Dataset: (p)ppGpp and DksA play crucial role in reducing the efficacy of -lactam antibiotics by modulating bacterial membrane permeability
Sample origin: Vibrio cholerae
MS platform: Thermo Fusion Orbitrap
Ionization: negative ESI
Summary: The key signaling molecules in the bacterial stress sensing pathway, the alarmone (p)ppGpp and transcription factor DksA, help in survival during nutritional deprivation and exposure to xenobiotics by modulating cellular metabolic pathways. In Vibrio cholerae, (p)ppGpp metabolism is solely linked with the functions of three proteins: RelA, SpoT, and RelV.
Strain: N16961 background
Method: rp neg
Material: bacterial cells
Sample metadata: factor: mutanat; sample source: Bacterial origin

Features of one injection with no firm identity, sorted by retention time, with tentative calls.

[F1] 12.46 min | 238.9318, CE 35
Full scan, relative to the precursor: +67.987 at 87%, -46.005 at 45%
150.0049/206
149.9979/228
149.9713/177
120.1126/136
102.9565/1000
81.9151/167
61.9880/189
Likely inorganic or metal-containing ion.

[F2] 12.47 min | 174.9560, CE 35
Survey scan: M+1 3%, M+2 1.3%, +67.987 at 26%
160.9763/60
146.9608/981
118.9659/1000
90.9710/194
Reads as calcium adduct ion (CaC3H3O6-).

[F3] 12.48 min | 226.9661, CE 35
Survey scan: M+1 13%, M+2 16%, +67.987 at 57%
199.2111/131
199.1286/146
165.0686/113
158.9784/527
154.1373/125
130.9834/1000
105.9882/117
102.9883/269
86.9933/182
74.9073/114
Likely inorganic or metal-containing ion.

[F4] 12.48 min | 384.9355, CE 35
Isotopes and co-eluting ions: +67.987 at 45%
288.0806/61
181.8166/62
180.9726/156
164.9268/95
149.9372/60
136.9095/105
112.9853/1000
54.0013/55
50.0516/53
Reads as salt cluster ion (C6O6F9Na2-).

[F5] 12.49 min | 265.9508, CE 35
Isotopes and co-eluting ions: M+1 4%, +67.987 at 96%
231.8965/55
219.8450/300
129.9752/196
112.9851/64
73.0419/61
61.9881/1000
Reads as salt cluster ion (C3H3NO9Na3-).

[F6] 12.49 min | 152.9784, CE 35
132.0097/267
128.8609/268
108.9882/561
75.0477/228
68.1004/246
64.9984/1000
Likely inorganic or metal-containing ion. This scan alone may not settle the call.

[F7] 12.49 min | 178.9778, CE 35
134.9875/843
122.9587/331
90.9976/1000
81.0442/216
Likely inorganic or metal-containing ion. This scan alone may not settle the call.

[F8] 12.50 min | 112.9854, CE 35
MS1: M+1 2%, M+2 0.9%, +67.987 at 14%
84.9902/41 (CF3O- (loss of CO))
68.9955/1000 (CF3- (loss of CO2))
Tentatively Trifluoroacetic acid, O=C(O)C(F)(F)F (C2HF3O2, [M-H]-).
Possible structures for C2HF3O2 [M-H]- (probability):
- Trifluoroacetic acid, O=C(O)C(F)(F)F 0.59
- other 0.41

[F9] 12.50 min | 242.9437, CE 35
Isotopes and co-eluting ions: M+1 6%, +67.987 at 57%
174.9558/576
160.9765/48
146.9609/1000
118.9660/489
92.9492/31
Likely inorganic or metal-containing ion.

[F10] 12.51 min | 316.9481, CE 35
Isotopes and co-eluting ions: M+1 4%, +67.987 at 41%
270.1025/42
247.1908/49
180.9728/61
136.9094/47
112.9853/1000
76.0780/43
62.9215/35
Likely inorganic or metal-containing ion.

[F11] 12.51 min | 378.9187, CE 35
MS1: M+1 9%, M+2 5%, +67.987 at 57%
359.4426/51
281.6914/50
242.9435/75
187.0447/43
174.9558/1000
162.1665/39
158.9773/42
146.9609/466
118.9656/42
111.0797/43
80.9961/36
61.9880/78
Likely inorganic or metal-containing ion.

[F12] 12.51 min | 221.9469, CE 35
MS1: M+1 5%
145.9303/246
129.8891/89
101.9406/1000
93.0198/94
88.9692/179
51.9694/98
Likely inorganic or metal-containing ion.

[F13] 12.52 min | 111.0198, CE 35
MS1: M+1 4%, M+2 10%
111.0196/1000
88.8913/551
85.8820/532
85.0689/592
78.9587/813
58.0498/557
Likely inorganic or metal-containing ion.

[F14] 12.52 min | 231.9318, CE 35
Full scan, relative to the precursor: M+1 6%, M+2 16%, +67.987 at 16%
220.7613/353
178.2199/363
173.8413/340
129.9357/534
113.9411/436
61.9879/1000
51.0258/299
Likely inorganic or metal-containing ion.

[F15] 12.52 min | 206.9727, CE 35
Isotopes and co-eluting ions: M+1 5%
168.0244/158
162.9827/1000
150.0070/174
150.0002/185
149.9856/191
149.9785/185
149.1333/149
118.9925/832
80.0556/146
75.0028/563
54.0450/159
Likely inorganic or metal-containing ion. This scan alone may not settle the call.

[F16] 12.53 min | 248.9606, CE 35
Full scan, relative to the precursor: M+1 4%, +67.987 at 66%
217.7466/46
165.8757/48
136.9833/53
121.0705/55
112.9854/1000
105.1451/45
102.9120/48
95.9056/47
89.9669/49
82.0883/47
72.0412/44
Likely inorganic or metal-containing ion.
